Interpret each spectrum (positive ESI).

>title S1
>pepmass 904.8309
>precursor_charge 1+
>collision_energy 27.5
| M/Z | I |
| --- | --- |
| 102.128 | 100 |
Ion formula probably C57H110NO6+. This scan alone may not settle the call. Retention time: 19.4 min.

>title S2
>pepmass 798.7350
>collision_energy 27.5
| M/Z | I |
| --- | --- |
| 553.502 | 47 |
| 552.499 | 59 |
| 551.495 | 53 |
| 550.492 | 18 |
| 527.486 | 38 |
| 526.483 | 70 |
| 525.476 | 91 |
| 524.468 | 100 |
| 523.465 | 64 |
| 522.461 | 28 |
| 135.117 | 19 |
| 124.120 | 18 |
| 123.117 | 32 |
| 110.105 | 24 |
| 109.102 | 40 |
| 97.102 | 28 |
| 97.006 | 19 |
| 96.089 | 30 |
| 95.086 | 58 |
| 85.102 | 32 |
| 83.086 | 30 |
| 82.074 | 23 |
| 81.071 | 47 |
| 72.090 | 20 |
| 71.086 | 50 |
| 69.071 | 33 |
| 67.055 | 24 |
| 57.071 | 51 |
By mass alone: 135.117 C10H15+, 123.117 C9H15+, 109.102 C8H13+, 97.102 C7H13+, 95.086 C7H11+, 85.102 C6H13+, 83.086 C6H11+, 81.071 C6H9+, 71.086 C5H11+, 69.071 C5H9+, 67.055 C5H7+, 57.071 C4H9+. No confident formula. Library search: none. Retention time: 19.4 min.

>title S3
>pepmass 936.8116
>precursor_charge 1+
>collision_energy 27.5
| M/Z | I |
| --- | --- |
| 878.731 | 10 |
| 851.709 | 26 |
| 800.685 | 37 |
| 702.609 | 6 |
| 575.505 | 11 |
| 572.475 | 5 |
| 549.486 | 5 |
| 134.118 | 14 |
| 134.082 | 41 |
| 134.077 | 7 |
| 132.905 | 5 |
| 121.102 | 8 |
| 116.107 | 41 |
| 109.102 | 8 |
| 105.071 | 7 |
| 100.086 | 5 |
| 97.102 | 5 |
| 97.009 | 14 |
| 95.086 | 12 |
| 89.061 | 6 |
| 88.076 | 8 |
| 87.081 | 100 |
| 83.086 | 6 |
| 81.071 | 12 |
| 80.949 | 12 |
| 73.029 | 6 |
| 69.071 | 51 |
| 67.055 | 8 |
By mass alone: 134.118 C6H16NO2+, 134.082 C5H12NO3+, 121.102 C9H13+, 116.107 C6H14NO+, 109.102 C8H13+, 105.071 C8H9+, 97.102 C7H13+, 95.086 C7H11+, 89.061 C4H9O2+, 88.076 C4H10NO+, 87.081 C5H11O+, 83.086 C6H11+, 81.071 C6H9+, 73.029 C3H5O2+, 69.071 C5H9+, 67.055 C5H7+. No confident formula. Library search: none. Retention time: 19.4 min.

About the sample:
Species: Homo sapiens
MS platform: Thermo Q Exactive Orbitrap
Material: Adipocyte spheroids
Treatment: adipogenic differentiation cocktail
Strain: TERT-hWA
Method: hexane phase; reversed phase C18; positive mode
Time: day 12
Extract: hexane phase
Dataset: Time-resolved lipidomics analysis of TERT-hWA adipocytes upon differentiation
